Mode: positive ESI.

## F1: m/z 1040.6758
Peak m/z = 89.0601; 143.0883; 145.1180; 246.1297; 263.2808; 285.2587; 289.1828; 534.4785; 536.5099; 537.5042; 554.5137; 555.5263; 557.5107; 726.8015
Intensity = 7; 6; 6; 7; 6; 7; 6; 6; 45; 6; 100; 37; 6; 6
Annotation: Best ion formula, uncertain: C52H98NO19+. Some main peaks are unassigned, so the spectrum may be mixed. RT = 9.3 min

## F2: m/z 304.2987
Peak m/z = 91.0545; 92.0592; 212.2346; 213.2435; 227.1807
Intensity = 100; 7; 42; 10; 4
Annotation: Likely Benzododecinium, CCCCCCCCCCCC[N+](C)(C)Cc1ccccc1 or a close isomer (C21H38N, [M]+). A better scan would help confirm this. (p = 0.84). RT = 7.6 min.
Peak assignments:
91.0545 = C7H7+
Possible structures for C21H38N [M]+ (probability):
84% Benzododecinium, CCCCCCCCCCCC[N+](C)(C)Cc1ccccc1
16% other

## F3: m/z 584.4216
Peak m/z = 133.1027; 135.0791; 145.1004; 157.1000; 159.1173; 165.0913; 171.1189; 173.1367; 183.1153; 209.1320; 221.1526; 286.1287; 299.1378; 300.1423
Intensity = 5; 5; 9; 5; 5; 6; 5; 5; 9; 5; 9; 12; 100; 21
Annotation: Fragments with one fitting formula: 165.0913 C10H13O2+, 159.1173 C12H15+, 145.1004 C11H13+. No formula scored well. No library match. RT = 9.2 min

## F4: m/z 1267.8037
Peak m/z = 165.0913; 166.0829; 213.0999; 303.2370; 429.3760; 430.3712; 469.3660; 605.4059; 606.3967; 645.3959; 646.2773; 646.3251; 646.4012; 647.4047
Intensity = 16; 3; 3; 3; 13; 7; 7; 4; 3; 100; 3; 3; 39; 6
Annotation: Best ion formula, uncertain: C70H116NaO18+. Some main peaks are unassigned, so the spectrum may be mixed. RT = 7.5 min

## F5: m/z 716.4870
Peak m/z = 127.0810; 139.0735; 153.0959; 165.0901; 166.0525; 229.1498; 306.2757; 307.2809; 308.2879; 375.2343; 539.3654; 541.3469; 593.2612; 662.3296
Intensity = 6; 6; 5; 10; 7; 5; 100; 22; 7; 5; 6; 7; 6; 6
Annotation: Best ion formula, uncertain: C38H71NO9P+. A better scan would help confirm this. Some main peaks are unassigned, so the spectrum may be mixed. RT = 7.5 min

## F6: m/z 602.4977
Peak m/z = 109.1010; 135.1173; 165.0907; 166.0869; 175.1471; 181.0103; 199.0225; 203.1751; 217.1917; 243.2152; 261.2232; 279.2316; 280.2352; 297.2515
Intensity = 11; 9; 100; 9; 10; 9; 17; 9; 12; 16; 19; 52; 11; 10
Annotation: Best ion formula, uncertain: C34H68NO7+. RT = 7.6 min.
Peak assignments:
279.2316 = C18H31O2+
175.1471 = C13H19+
166.0869 = C9H12NO2+
165.0907 = C10H13O2+
135.1173 = C10H15+
109.1010 = C8H13+

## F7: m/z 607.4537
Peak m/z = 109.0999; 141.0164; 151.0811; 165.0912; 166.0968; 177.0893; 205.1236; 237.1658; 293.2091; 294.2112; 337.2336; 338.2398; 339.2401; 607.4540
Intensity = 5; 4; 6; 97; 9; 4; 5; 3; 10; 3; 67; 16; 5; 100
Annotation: Best ion formula, uncertain: C34H64NaO7+. RT = 7.6 min.
Peak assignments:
607.4540 = precursor
337.2336 = C18H34NaO4+
293.2091 = C16H30NaO3+
165.0912 = C10H13O2+
141.0164 = C4H6NaO4+

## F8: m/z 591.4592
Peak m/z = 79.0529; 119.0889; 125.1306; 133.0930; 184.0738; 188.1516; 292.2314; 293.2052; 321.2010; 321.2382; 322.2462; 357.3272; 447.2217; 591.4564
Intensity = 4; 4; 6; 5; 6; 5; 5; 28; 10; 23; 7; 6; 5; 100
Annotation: Best ion formula, uncertain: C34H64NaO6+. A better scan would help confirm this. RT = 8.5 min

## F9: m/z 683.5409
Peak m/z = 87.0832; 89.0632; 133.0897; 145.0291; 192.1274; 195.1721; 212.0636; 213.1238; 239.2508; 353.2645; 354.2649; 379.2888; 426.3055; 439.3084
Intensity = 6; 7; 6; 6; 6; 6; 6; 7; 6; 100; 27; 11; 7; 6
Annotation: Composition C38H76NaO8+; not identified further. A better scan would help confirm this. (p = 0.91). RT = 8.2 min.
Peak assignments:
353.2645 = C19H38NaO4+
195.1721 = C11H24NaO+
145.0291 = C9H5O2+

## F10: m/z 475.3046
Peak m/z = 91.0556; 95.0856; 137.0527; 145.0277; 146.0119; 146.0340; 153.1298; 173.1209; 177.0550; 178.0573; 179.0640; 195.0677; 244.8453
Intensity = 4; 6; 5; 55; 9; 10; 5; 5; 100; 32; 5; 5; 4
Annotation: [M+H]+ of C28H42O6; a weak lead is COc1cc(C=CC(=O)OCCCCCCCCC=CCCCCCCCC(=O)O)ccc1O or something close to it. A better scan would help confirm this. (p = 0.51). RT = 8.1 min.
Peak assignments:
177.0550 = C10H9O3+
145.0277 = C9H5O2+
95.0856 = C7H11+
Possible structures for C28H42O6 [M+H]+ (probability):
17% COc1cc(C=CC(=O)OCCCCCCCCC=CCCCCCCCC(=O)O)ccc1O
8% COC(=O)C=CCCCCCCCCCCCCCCOC(=O)C=Cc1ccc(O)c(OC)c1
5% CCCCCCC(CC=CCCCCCCCC(=O)O)OC(=O)C=Cc1ccc(O)c(OC)c1
70% other

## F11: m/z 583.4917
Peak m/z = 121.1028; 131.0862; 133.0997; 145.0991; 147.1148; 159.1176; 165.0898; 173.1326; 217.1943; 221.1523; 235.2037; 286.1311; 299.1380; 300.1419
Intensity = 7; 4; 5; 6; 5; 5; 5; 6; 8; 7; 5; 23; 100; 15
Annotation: Best ion formula, uncertain: C35H67O6+. Another ion of the same compound would help confirm this. Some main peaks are unassigned, so the spectrum may be mixed. RT = 9.4 min

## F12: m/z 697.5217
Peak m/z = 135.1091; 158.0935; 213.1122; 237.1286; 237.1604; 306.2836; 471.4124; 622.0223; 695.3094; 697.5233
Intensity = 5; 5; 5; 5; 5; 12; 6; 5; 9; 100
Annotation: Best ion formula, uncertain: C37H75N2NaO6P+. Another ion of the same compound would help confirm this. RT = 7.5 min

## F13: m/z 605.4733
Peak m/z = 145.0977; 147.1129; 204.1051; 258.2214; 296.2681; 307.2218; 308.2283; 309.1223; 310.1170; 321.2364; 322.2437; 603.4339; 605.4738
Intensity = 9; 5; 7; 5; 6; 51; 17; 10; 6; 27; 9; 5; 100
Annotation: Best ion formula, uncertain: C35H66NaO6+. A better scan would help confirm this. RT = 9.4 min

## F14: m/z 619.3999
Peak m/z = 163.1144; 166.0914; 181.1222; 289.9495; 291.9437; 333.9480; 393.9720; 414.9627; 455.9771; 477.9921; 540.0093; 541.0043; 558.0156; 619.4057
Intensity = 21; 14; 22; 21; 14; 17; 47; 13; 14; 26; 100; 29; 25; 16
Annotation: Best ion formula, uncertain: C39H55O6+. This spectrum alone may not be enough to confirm it. Some main peaks are unassigned, so the spectrum may be mixed. RT = 9.2 min

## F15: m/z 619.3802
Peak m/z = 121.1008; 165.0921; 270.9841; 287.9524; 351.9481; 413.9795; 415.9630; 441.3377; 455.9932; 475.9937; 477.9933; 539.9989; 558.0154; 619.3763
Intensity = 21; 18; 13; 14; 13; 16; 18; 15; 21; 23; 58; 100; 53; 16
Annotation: Best ion formula, uncertain: C35H55O9+. A better scan would help confirm this. Some main peaks are unassigned, so the spectrum may be mixed. RT = 7.7 min

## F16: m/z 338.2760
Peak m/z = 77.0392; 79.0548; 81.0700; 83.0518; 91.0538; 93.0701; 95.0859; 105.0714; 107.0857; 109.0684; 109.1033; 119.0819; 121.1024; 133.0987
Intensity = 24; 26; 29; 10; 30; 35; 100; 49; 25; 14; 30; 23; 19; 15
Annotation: Fragments with one fitting formula: 119.0819 C4H11N2O2+, 107.0857 C8H11+, 95.0859 C7H11+, 93.0701 C7H9+, 91.0538 C7H7+, 81.0700 C6H9+. Often a marker: 91.0538 (benzyl or tropylium); isomers are possible. No formula scored well. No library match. RT = 7.7 min

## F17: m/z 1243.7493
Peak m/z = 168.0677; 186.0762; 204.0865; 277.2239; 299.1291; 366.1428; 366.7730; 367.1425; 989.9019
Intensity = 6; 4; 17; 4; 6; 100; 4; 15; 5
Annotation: Best ion formula, uncertain: C60H111N2O24+. A better scan would help confirm this. (p = 0.69). RT = 9.3 min.
Peak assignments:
367.1425 = C24H19N2O2+
366.1428 = C17H22N2O7+•
204.0865 = C8H14NO5+
186.0762 = C8H12NO4+
Possible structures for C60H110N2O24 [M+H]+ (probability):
11% GA1 t18:0/16:1, CCCCCCCCCC=CCCCCC(=O)NC(COC1OC(CO)C(OC2OC(CO)C(OC3OC(CO)C(O)C(OC4OC(CO)C(O)C(O)C4O)C3NC(C)=O)C(O)C2O)C(O)C1O)C(O)C(O)CCCCCCCCCCCCCC
7% Gb4Cer t18:0/16:1, CCCCCCC=CCCCCCCCC(=O)NC(COC1OC(CO)C(OC2OC(CO)C(OC3OC(CO)C(O)C(OC4OC(CO)C(O)C(O)C4NC(C)=O)C3O)C(O)C2O)C(O)C1O)C(O)C(O)CCCCCCCCCCCCCC
3% iGb4Cer t18:0/16:1, CCCCCCC=CCCCCCCCC(=O)NC(COC1OC(CO)C(OC2OC(CO)C(O)C(OC3OC(CO)C(O)C(OC4OC(CO)C(O)C(O)C4NC(C)=O)C3O)C2O)C(O)C1O)C(O)C(O)CCCCCCCCCCCCCC
79% other

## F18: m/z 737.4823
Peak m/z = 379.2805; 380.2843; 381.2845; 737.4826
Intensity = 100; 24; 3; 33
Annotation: C40H66N4NaO7+; most likely C40H66N4O7 as [M+Na]+. No structure assigned. Another ion of the same compound would help confirm this. (p = 0.82). RT = 8.3 min

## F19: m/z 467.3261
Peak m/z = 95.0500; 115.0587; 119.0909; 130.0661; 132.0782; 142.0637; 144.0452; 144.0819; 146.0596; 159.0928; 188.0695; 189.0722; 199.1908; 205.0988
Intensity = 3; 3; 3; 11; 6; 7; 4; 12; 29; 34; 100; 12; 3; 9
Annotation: Composition C29H43N2O3+; not identified further. Likely class: Carboxylic acids and derivatives. A better scan would help confirm this. (p = 0.97). RT = 8.0 min.
Peak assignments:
188.0695 = C11H10NO2+
146.0596 = C9H8NO+

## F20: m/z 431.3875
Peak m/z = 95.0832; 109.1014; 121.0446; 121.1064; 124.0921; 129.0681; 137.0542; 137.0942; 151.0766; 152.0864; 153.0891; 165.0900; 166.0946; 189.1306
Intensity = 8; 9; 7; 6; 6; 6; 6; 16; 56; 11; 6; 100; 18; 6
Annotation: Likely alpha-Tocopherol, Cc1c(C)c2c(c(C)c1O)CCC(C)(CCCC(C)CCCC(C)CCCC(C)C)O2 or a close isomer (C29H50O2, [M+H]+). Likely class: Prenol lipids. A better scan would help confirm this. (p = 0.70). RT = 7.9 min.
Peak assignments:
165.0900 = C10H13O2+
109.1014 = C8H13+
Possible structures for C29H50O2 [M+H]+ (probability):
19% alpha-Tocopherol, Cc1c(C)c2c(c(C)c1O)CCC(C)(CCCC(C)CCCC(C)CCCC(C)C)O2
81% other

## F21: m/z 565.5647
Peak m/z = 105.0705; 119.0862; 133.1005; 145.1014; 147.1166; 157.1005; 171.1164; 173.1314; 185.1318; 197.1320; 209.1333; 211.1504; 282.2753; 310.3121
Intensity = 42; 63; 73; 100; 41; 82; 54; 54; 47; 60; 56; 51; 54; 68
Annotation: Composition C36H73N2O2+; not identified further. A better scan would help confirm this. RT = 9.7 min

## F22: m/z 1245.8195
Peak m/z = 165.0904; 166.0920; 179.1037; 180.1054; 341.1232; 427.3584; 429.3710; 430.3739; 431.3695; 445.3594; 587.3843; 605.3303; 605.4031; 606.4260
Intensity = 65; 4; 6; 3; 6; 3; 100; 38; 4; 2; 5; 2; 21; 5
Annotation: Best ion formula, uncertain: C70H117O18+. Another ion of the same compound would help confirm this. (p = 0.74). RT = 7.5 min.
Peak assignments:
429.3710 = C29H49O2+
341.1232 = C16H21O8+
165.0904 = C10H13O2+

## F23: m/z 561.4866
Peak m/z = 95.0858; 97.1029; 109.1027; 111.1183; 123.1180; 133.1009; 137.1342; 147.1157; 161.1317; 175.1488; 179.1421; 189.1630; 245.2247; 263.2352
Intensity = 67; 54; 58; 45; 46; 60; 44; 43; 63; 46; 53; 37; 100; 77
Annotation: Composition C36H65O4+; not identified further. A better scan would help confirm this. RT = 8.3 min

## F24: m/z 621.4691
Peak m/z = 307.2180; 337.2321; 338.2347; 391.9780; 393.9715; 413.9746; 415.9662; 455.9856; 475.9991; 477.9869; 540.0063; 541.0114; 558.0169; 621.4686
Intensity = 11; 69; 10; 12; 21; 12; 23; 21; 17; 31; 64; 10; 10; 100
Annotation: Best ion formula, uncertain: C35H66NaO7+. A better scan would help confirm this. Some main peaks are unassigned, so the spectrum may be mixed. RT = 8.4 min

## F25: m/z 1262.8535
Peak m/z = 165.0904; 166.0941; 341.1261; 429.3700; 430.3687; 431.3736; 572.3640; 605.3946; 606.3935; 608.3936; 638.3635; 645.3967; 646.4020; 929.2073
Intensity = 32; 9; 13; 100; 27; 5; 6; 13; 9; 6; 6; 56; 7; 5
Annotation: Best ion formula, uncertain: C70H120NO18+. Another ion of the same compound would help confirm this. RT = 7.5 min

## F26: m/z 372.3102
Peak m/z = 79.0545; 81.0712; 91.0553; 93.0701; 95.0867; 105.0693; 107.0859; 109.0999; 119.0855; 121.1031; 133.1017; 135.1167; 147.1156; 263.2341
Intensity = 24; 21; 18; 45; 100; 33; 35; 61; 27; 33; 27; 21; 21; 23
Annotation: Composition C21H42NO4+; not identified further. RT = 7.8 min

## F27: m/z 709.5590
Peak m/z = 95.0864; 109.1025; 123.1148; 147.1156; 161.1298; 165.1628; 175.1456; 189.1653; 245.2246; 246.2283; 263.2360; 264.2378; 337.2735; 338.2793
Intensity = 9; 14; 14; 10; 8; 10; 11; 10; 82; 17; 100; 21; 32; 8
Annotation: Best ion formula, uncertain: C42H77O8+. Another ion of the same compound would help confirm this. RT = 7.8 min

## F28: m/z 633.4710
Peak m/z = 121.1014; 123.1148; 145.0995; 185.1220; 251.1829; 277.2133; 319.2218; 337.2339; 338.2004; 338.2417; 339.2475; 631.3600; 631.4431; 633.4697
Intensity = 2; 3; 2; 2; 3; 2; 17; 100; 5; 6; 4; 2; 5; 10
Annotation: Best ion formula, uncertain: C36H66NaO7+. (p = 0.76). RT = 8.0 min.
Peak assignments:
633.4697 = precursor
337.2339 = C18H34NaO4+

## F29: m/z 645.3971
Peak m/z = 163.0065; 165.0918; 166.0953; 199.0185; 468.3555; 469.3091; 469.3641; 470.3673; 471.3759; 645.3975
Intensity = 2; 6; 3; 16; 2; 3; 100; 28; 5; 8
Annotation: Best ion formula, uncertain: C35H58NaO9+. A better scan would help confirm this. (p = 0.78). RT = 7.5 min.
Peak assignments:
645.3975 = precursor
469.3641 = C29H50NaO3+

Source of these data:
Organism: Mus musculus
Instrument: maXis
Study design: Mouse fecal samples were collected longitudinally before and after antibiotic treatment, with mice gavaged with different bile acids. The design follows each mouse over time: pre-antibiotic, during treatment, and recovery.
Preparation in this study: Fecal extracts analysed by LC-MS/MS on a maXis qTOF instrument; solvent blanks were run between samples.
Run details: material: feces; time: week 2, t=0; method: maXis qTOF, LC-MS/MS; treatment: antibiotics (ampicillin, vancomycin, neomycin, metronidazole) and bile acid gavage
Project: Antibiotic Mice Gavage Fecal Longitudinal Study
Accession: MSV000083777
